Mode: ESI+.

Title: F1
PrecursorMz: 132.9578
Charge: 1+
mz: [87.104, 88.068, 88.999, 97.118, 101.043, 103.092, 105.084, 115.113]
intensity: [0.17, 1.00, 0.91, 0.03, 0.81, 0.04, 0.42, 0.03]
Reads as inorganic or metal-containing ion. A better scan would help confirm this. (p = 0.72). Observed at 592 s.

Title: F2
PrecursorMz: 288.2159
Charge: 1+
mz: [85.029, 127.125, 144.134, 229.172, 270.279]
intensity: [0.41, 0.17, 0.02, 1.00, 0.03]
Tentative composition C15H30NO4+. A better scan would help confirm this. Some main peaks are unassigned, so the spectrum may be mixed. Observed at 625 s.

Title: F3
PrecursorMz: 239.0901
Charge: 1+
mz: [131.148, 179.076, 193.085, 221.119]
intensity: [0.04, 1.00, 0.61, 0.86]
Tentative composition C12H15O5+. A better scan would help confirm this. Some main peaks are unassigned, so the spectrum may be mixed. Observed at 625 s.

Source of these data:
Source: Homo sapiens
Mass spectrometer: LTQ Orbitrap Velos (Thermo Scientific)
Study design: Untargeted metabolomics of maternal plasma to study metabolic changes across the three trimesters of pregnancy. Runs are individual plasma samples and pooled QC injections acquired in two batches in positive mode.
Sample: material: maternal plasma
Project: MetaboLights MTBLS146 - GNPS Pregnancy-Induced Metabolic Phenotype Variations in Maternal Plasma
